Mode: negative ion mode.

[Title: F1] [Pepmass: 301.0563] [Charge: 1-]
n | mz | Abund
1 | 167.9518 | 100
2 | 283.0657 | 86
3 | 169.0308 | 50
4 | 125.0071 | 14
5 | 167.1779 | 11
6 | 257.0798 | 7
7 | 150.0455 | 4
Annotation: Likely inorganic or metal-containing ion. A better scan would help confirm this. RT = 1870 s Energy setting: 35.

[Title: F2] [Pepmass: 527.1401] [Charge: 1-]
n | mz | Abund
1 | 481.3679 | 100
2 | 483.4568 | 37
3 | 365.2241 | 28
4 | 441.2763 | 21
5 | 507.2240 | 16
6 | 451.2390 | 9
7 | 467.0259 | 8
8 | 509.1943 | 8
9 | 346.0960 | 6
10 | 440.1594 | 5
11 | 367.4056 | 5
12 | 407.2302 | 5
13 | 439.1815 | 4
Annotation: Best ion formula, uncertain: C23H27O14-. Some main peaks are unassigned, so the spectrum may be mixed. RT = 1871 s Energy setting: 35.

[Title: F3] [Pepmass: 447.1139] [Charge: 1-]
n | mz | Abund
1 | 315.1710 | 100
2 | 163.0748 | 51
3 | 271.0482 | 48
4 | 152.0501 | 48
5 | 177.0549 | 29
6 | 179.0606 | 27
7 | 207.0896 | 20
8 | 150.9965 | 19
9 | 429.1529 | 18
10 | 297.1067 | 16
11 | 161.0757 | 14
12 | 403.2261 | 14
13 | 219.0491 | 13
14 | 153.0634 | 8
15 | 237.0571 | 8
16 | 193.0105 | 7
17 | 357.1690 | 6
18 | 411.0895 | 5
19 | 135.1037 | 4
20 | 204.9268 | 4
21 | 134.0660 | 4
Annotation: Composition C18H23O13-; not identified further. A better scan would help confirm this. Some main peaks are unassigned, so the spectrum may be mixed. RT = 1871 s Energy setting: 35.

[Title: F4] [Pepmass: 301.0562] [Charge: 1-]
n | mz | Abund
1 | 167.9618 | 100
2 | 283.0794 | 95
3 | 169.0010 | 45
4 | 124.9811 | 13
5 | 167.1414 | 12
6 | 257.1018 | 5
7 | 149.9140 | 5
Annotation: Likely inorganic or metal-containing ion. A better scan would help confirm this. RT = 1872 s Energy setting: 35.

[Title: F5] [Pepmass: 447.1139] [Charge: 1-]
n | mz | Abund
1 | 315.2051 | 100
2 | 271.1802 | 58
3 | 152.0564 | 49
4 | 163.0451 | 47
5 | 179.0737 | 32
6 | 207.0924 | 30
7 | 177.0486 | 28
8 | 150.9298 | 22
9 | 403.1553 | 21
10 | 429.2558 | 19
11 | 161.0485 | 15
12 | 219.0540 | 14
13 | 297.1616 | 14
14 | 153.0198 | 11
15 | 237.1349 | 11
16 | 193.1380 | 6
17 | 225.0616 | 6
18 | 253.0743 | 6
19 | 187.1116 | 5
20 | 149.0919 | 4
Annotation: Composition C18H23O13-; not identified further. A better scan would help confirm this. Some main peaks are unassigned, so the spectrum may be mixed. RT = 1873 s Energy setting: 35.

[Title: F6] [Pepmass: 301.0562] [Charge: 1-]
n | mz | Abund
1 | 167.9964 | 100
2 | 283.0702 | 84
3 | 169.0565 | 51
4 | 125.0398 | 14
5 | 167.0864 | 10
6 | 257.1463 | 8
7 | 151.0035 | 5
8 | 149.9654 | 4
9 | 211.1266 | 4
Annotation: Likely inorganic or metal-containing ion. A better scan would help confirm this. RT = 1873 s Energy setting: 35.

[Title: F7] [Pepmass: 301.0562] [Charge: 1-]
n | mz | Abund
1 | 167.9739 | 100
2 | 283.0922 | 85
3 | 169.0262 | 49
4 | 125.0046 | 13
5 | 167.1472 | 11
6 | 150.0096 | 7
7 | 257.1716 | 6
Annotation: Likely inorganic or metal-containing ion. A better scan would help confirm this. RT = 1875 s Energy setting: 35.

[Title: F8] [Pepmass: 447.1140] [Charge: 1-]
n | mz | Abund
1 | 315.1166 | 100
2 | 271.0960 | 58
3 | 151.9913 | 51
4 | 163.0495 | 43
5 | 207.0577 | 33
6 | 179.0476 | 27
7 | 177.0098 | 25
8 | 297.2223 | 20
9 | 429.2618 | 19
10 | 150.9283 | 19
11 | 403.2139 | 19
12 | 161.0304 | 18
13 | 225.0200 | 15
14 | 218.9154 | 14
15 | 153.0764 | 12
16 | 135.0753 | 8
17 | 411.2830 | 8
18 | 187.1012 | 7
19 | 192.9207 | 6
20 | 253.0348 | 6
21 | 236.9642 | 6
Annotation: Composition C18H23O13-; not identified further. A better scan would help confirm this. Some main peaks are unassigned, so the spectrum may be mixed. RT = 1876 s Energy setting: 35.

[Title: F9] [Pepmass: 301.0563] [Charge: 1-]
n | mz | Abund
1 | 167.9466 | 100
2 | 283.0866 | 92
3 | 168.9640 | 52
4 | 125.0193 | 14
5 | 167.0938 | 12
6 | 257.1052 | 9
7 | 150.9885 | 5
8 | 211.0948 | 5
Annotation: Likely inorganic or metal-containing ion. A better scan would help confirm this. RT = 1877 s Energy setting: 35.

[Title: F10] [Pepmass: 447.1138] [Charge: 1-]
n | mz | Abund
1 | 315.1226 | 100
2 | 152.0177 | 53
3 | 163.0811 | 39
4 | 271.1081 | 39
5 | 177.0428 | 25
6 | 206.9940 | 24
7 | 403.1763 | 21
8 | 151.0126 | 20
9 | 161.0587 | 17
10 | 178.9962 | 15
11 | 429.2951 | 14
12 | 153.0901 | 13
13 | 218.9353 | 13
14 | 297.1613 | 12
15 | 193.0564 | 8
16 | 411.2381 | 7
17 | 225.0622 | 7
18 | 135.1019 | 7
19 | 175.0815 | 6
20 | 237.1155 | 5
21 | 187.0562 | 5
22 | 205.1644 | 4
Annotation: Composition C18H23O13-; not identified further. A better scan would help confirm this. Some main peaks are unassigned, so the spectrum may be mixed. RT = 1878 s Energy setting: 35.

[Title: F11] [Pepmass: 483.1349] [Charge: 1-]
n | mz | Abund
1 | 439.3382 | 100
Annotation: Best ion formula, uncertain: C18H27O15-. Another ion of the same compound would help confirm this. Some main peaks are unassigned, so the spectrum may be mixed. RT = 1879 s Energy setting: 35.

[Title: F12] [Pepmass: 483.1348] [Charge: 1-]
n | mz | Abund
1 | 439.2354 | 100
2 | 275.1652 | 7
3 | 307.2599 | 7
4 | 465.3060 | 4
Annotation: Best ion formula, uncertain: C18H27O15-. Another ion of the same compound would help confirm this. Some main peaks are unassigned, so the spectrum may be mixed. RT = 1881 s Energy setting: 35.

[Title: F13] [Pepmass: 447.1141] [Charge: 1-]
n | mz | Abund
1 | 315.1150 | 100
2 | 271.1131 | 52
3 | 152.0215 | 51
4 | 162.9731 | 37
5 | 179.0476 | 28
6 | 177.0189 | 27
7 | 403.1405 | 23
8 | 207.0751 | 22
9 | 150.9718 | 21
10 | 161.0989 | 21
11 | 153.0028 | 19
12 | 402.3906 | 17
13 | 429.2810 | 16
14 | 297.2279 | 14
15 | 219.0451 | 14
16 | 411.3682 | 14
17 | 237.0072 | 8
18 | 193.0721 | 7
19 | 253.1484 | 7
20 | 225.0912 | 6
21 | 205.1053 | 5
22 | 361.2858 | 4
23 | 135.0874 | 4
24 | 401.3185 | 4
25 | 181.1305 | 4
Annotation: Composition C18H23O13-; not identified further. A better scan would help confirm this. Some main peaks are unassigned, so the spectrum may be mixed. RT = 1882 s Energy setting: 35.

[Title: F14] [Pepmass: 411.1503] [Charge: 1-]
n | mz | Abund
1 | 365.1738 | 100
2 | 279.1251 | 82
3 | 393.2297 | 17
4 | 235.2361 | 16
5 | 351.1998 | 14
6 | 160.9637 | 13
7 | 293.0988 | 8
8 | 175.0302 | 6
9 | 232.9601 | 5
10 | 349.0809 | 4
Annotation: Composition C16H27O12-; not identified further. A better scan would help confirm this. Some main peaks are unassigned, so the spectrum may be mixed. RT = 1882 s Energy setting: 35.

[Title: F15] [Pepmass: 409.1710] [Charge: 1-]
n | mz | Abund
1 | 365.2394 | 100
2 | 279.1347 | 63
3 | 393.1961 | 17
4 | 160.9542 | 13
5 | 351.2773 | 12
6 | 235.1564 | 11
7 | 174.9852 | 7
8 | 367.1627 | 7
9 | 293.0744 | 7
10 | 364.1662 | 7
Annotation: Best ion formula, uncertain: C17H29O11-. Another ion of the same compound would help confirm this. Some main peaks are unassigned, so the spectrum may be mixed. RT = 1886 s Energy setting: 35.

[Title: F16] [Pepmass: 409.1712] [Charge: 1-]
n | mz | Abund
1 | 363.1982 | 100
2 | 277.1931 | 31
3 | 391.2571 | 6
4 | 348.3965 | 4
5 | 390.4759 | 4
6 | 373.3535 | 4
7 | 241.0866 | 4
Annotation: Best ion formula, uncertain: C17H29O11-. Another ion of the same compound would help confirm this. Some main peaks are unassigned, so the spectrum may be mixed. RT = 1888 s Energy setting: 35.

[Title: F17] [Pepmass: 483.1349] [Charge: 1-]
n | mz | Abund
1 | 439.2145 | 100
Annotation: Best ion formula, uncertain: C18H27O15-. Another ion of the same compound would help confirm this. Some main peaks are unassigned, so the spectrum may be mixed. RT = 1888 s Energy setting: 35.

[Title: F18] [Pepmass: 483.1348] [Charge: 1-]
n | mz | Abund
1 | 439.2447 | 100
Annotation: Best ion formula, uncertain: C18H27O15-. Another ion of the same compound would help confirm this. Some main peaks are unassigned, so the spectrum may be mixed. RT = 1890 s Energy setting: 35.

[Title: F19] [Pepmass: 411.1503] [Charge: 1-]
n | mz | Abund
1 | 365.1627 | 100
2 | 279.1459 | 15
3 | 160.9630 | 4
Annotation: Composition C16H27O12-; not identified further. A better scan would help confirm this. Some main peaks are unassigned, so the spectrum may be mixed. RT = 1890 s Energy setting: 35.

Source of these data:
Listed for the study as a whole: Petroselinum crispum, blank sample
Instrument: LTQ-FT (Thermo Fisher Scientific)
Sample: organism: Petroselinum crispum; cultivar: Paramount; tissue: shoot; treatment: cultivation shelf grown
Study: LC-MS analysis of parsley
